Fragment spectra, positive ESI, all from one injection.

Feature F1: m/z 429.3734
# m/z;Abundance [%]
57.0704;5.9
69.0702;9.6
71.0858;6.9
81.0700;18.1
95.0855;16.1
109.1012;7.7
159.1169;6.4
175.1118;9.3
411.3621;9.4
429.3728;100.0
Tentatively CCC(CCC(C)C1CCC2C3C(=O)C=C4CC(O)CCC4(C)C3CCC12C)C(C)C or a related isomer (C29H48O2, [M+H]+). Likely class: Steroids and steroid derivatives. Retention 6.3 min.
Fragment ions: 57.0704 C4H9+; 69.0702 C5H9+; 71.0858 C5H11+; 81.0700 C6H9+; 95.0855 C7H11+; 109.1012 C8H13+; 159.1169 C12H15+; 175.1118 C12H15O+; 411.3621 C29H47O+ (H2O lost); 429.3728 C29H49O2+ precursor
Ranked candidates for C29H48O2 [M+H]+: CCC(CCC(C)C1CCC2C3C(=O)C=C4CC(O)CCC4(C)C3CCC12C)C(C)C (40%); Stigmastane-3,6-dione, CCC(CCC(C)C1CCC2C3CC(=O)C4CC(=O)CCC4(C)C3CCC12C)C(C)C (8%); CCC(CCC(C)C1CCC2C3C(C=O)=C4CC(O)CCC4(C)C3CCC12C)C(C)C (4%); CCC(CCC(C)C1CCC2C3C(=O)C(=O)C4CCCCC4(C)C3CCC12C)C(C)C (3%); other (45%)

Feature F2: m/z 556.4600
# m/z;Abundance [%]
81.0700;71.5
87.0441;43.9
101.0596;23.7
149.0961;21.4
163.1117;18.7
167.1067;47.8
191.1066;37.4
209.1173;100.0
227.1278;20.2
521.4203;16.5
Ion C32H62NO6+, likely [M+NH4]+ of C32H58O6; structure open. Retention 6.3 min.
Fragment ions: 81.0700 C6H9+; 87.0441 C4H7O2+; 101.0596 C5H9O2+; 149.0961 C10H13O+; 163.1117 C11H15O+; 167.1067 C10H15O2+; 191.1066 C12H15O2+; 209.1173 C12H17O3+; 227.1278 C12H19O4+; 521.4203 C32H57O5+ (H2O + NH3 lost)

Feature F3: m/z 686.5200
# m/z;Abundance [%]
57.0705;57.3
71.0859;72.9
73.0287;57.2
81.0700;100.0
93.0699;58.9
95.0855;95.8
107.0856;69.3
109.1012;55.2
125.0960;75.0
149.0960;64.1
Tentative composition C38H72NO9+. Retention 6.3 min.
Fragment ions: 57.0705 C4H9+; 71.0859 C5H11+; 73.0287 C3H5O2+; 81.0700 C6H9+; 93.0699 C7H9+; 95.0855 C7H11+; 107.0856 C8H11+; 109.1012 C8H13+; 149.0960 C10H13O+

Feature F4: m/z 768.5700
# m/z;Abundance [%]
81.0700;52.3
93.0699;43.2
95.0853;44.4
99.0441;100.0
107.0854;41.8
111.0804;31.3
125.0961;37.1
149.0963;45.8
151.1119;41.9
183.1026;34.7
Small ions: 151.1119 C10H15O+, 149.0963 C10H13O+, 111.0804 C7H11O+, 107.0854 C8H11+, 99.0441 C5H7O2+, 95.0853 C7H11+, 93.0699 C7H9+, 81.0700 C6H9+. Retention 6.4 min.

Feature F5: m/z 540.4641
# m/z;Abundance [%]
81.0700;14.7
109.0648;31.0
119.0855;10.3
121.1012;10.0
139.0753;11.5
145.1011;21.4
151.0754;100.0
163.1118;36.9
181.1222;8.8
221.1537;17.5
Tentative formulas, best first: C32H62NO5+, score 0.47. Small ions: 163.1118 C11H15O+, 145.1011 C11H13+, 119.0855 C9H11+, 109.0648 C7H9O+, 81.0700 C6H9+. Retention 6.4 min.

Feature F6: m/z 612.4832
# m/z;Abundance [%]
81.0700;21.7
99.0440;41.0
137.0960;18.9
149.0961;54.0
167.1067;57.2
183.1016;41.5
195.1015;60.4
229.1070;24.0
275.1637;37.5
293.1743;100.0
Tentative composition C35H66NO7+. Retention 6.4 min.
Fragment ions: 81.0700 C6H9+; 99.0440 C5H7O2+; 137.0960 C9H13O+; 149.0961 C10H13O+; 167.1067 C10H15O2+; 183.1016 C10H15O3+; 195.1015 C11H15O3+; 229.1070 C11H17O5+; 275.1637 C17H23O3+; 293.1743 C17H25O4+

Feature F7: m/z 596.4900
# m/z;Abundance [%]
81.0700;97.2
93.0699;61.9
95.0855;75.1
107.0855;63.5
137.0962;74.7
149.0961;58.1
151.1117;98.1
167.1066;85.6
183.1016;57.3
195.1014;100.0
Tentative composition C35H66NO6+. A better scan would help confirm this. Retention 6.4 min.
Fragment ions: 81.0700 C6H9+; 93.0699 C7H9+; 95.0855 C7H11+; 107.0855 C8H11+; 137.0962 C9H13O+; 149.0961 C10H13O+; 151.1117 C10H15O+; 167.1066 C10H15O2+; 183.1016 C10H15O3+; 195.1014 C11H15O3+

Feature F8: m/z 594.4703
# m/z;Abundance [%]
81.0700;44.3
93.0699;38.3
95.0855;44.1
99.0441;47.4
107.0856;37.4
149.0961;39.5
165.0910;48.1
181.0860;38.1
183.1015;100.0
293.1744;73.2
Ion C35H64NO6+, likely [M+NH4]+ of C35H60O6; structure open. A better scan would help confirm this. Retention 6.4 min.
Fragment ions: 81.0700 C6H9+; 93.0699 C7H9+; 95.0855 C7H11+; 99.0441 C5H7O2+; 107.0856 C8H11+; 149.0961 C10H13O+; 165.0910 C10H13O2+; 181.0860 C10H13O3+; 183.1015 C10H15O3+; 293.1744 C17H25O4+

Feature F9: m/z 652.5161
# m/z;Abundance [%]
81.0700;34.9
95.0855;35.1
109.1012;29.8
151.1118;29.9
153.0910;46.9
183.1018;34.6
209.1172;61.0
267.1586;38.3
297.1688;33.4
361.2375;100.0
Tentative composition C38H70NO7+. A better scan would help confirm this. Retention 6.4 min.
Fragment ions: 81.0700 C6H9+; 95.0855 C7H11+; 109.1012 C8H13+; 151.1118 C10H15O+; 153.0910 C9H13O2+; 183.1018 C10H15O3+; 209.1172 C12H17O3+; 267.1586 C15H23O4+; 297.1688 C16H25O5+

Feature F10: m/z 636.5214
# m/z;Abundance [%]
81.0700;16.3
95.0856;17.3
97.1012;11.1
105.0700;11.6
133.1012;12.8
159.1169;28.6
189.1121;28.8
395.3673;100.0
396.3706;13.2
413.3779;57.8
Tentative composition C38H70NO6+. Retention 6.4 min.
Fragment ions: 81.0700 C6H9+; 95.0856 C7H11+; 97.1012 C7H13+; 105.0700 C8H9+; 159.1169 C12H15+; 189.1121 C9H17O4+; 413.3779 C29H49O+

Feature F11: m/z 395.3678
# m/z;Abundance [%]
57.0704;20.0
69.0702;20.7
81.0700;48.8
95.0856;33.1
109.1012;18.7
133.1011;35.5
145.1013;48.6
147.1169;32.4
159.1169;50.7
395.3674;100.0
Ion C29H47+, likely [M+H-2H2O]+ of C29H50O2; structure open. Likely class: Steroids and steroid derivatives. Retention 6.4 min.
Fragment ions: 57.0704 C4H9+; 69.0702 C5H9+; 81.0700 C6H9+; 95.0856 C7H11+; 109.1012 C8H13+; 145.1013 C11H13+; 147.1169 C11H15+; 159.1169 C12H15+; 395.3674 C29H47+ precursor

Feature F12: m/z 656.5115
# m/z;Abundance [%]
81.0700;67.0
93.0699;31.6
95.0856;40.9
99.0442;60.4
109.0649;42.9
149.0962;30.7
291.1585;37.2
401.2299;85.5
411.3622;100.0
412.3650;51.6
Ion C37H70NO8+, likely [M+NH4]+ of C37H66O8; structure open. A better scan would help confirm this. Retention 6.4 min.
Fragment ions: 81.0700 C6H9+; 93.0699 C7H9+; 95.0856 C7H11+; 99.0442 C5H7O2+; 109.0649 C7H9O+; 149.0962 C10H13O+; 291.1585 C17H23O4+

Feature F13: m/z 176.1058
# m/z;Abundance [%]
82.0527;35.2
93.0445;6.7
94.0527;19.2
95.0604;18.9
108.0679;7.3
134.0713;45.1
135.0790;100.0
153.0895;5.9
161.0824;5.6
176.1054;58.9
Small ions: 134.0713 C7H8N3+. Retention 6.5 min.

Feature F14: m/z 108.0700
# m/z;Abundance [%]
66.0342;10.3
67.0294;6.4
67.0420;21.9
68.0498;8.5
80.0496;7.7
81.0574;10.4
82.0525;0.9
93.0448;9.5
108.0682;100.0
Small ions: 93.0448 C5H5N2+, 80.0496 C5H6N+, 68.0498 C4H6N+, 67.0294 C3H3N2+, 66.0342 C4H4N+. Retention 6.5 min.

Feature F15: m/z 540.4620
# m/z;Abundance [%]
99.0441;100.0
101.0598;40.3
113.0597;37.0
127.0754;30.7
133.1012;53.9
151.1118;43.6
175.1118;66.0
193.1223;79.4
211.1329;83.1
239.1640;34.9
Tentative composition C32H62NO5+. Retention 6.6 min.
Fragment ions: 99.0441 C5H7O2+; 101.0598 C5H9O2+; 113.0597 C6H9O2+; 127.0754 C7H11O2+; 151.1118 C10H15O+; 175.1118 C12H15O+; 193.1223 C12H17O2+; 211.1329 C12H19O3+; 239.1640 C14H23O3+

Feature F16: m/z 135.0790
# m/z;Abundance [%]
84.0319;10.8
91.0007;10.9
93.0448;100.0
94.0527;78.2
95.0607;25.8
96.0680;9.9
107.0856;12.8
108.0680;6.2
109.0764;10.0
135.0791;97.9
Small ions: 107.0856 C8H11+, 95.0607 C5H7N2+, 93.0448 C5H5N2+. Retention 6.6 min.

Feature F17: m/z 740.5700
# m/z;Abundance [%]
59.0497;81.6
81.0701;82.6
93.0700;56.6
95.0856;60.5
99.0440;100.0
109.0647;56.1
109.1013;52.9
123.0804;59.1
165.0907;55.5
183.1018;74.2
Tentative formulas, best first: C42H78NO9+, score 0.22. Small ions: 109.1013 C8H13+, 99.0440 C5H7O2+, 95.0856 C7H11+, 93.0700 C7H9+, 81.0701 C6H9+, 59.0497 C3H7O+. Retention 6.6 min.

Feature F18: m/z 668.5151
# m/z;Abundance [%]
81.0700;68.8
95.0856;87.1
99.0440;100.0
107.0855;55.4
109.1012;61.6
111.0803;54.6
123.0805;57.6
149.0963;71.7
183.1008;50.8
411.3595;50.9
Small ions: 149.0963 C10H13O+, 109.1012 C8H13+, 107.0855 C8H11+, 99.0440 C5H7O2+, 95.0856 C7H11+, 81.0700 C6H9+. Retention 6.6 min.

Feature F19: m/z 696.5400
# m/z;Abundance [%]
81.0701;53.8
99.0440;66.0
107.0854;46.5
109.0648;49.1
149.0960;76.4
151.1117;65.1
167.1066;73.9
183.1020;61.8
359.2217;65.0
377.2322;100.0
Tentative formulas, best first: C40H74NO8+, score 0.86. If right, neutral C40H73NO8, [M+H]+. Assuming C40H74NO8+: fragment formulas: 377.2322 C22H33O5+, 359.2217 C22H31O4+, 183.1020 C10H15O3+, 167.1066 C10H15O2+, 151.1117 C10H15O+, 149.0960 C10H13O+, 109.0648 C7H9O+, 107.0854 C8H11+, 99.0440 C5H7O2+, 81.0701 C6H9+. Retention 6.6 min.

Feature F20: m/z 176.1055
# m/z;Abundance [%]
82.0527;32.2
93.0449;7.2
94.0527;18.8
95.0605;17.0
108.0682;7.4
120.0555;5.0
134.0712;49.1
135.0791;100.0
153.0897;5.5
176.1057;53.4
Small ions: 134.0712 C7H8N3+, 120.0555 C6H6N3+. Retention 6.7 min.

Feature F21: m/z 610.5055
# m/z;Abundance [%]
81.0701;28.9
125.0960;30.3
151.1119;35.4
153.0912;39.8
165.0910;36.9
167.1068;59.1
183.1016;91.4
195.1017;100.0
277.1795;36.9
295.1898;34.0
Tentative formulas, best first: C36H68NO6+, score 0.56. Assuming C36H68NO6+: fragment formulas: 295.1898 C17H27O4+, 277.1795 C17H25O3+, 195.1017 C11H15O3+, 183.1016 C10H15O3+, 167.1068 C10H15O2+, 165.0910 C10H13O2+, 153.0912 C9H13O2+, 151.1119 C10H15O+, 81.0701 C6H9+. Retention 6.7 min.

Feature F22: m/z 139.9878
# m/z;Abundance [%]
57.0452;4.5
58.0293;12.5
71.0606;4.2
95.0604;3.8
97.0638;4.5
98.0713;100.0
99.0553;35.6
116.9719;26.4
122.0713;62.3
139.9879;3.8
Reads as inorganic or metal-containing ion. A better scan would help confirm this. Retention 6.7 min.

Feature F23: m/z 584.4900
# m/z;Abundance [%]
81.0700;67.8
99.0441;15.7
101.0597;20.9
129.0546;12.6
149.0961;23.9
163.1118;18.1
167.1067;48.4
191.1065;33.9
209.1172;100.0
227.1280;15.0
Tentative formulas, best first: C34H66NO6+, score 0.59. If right, neutral C34H62O6, [M+NH4]+. Assuming C34H66NO6+: main product ions: 227.1280 C12H19O4+, 209.1172 C12H17O3+, 191.1065 C12H15O2+, 167.1067 C10H15O2+, 163.1118 C11H15O+, 149.0961 C10H13O+, 129.0546 C6H9O3+, 101.0597 C5H9O2+, 99.0441 C5H7O2+, 81.0700 C6H9+. Retention 6.7 min.

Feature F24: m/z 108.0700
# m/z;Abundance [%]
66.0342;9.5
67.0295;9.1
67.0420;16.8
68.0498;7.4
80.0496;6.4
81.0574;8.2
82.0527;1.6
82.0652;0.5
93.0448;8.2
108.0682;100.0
Small ions: 93.0448 C5H5N2+, 80.0496 C5H6N+, 68.0498 C4H6N+, 67.0295 C3H3N2+, 66.0342 C4H4N+. Retention 6.7 min.

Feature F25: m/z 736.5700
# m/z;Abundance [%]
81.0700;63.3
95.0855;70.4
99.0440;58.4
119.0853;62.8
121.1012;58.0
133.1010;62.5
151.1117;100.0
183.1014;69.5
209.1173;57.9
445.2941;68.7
Tentative formulas, best first: C43H78NO8+, score 0.60. If right, neutral C43H77NO8, [M+H]+. Assuming C43H78NO8+: main product ions: 209.1173 C12H17O3+, 183.1014 C10H15O3+, 151.1117 C10H15O+, 119.0853 C9H11+, 99.0440 C5H7O2+, 95.0855 C7H11+, 81.0700 C6H9+. Retention 6.7 min.

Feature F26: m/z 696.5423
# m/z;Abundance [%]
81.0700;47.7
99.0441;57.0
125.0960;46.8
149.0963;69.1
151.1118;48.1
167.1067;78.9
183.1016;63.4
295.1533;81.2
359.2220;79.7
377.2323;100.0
Tentative formulas, best first: C40H74NO8+, score 0.53. If right, neutral C40H73NO8, [M+H]+. Assuming C40H74NO8+: fragments: 377.2323 C22H33O5+, 359.2220 C22H31O4+, 295.1533 C16H23O5+, 183.1016 C10H15O3+, 167.1067 C10H15O2+, 151.1118 C10H15O+, 149.0963 C10H13O+, 99.0441 C5H7O2+, 81.0700 C6H9+. Retention 6.8 min.

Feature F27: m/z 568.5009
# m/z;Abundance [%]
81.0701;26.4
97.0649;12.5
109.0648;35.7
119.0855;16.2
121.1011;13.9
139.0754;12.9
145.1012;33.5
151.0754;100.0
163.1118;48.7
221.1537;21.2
Small ions: 163.1118 C11H15O+, 145.1012 C11H13+, 119.0855 C9H11+, 109.0648 C7H9O+, 97.0649 C6H9O+, 81.0701 C6H9+. Retention 6.8 min.

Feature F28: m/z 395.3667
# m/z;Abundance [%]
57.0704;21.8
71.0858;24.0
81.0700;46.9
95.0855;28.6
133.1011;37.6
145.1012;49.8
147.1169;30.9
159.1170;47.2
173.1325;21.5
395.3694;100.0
Ion C29H47+, likely [M+H-2H2O]+ of C29H50O2; structure open. Likely class: Steroids and steroid derivatives. Retention 6.8 min.
Fragment ions: 57.0704 C4H9+; 71.0858 C5H11+; 81.0700 C6H9+; 95.0855 C7H11+; 145.1012 C11H13+; 147.1169 C11H15+; 159.1170 C12H15+; 173.1325 C13H17+; 395.3694 C29H47+ precursor

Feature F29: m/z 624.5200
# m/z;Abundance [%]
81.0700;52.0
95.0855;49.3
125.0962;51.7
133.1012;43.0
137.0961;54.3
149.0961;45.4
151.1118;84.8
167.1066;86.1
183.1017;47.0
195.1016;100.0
Tentative composition C37H70NO6+. Retention 6.8 min.
Fragment ions: 81.0700 C6H9+; 95.0855 C7H11+; 137.0961 C9H13O+; 149.0961 C10H13O+; 151.1118 C10H15O+; 167.1066 C10H15O2+; 183.1017 C10H15O3+; 195.1016 C11H15O3+

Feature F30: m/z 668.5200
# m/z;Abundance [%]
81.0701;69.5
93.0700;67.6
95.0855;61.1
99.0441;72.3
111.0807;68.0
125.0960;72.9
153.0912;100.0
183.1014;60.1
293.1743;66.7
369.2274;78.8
Tentative formulas, best first: C35H75NO8P+, score 0.10. Small ions: 111.0807 C7H11O+, 99.0441 C5H7O2+, 95.0855 C7H11+, 93.0700 C7H9+, 81.0701 C6H9+. Retention 6.8 min.

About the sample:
Organism or sample type: Homo sapiens
Mass spectrometer: Q Exactive
Preparation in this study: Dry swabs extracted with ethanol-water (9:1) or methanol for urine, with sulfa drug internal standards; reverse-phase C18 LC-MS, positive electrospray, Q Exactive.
Method: C18 positive ESI, Q Exactive
Clinical group: healthy
Material: feces
Extract: ethanol-water (9:1)
Project: Amerindians UrbanizationGradient
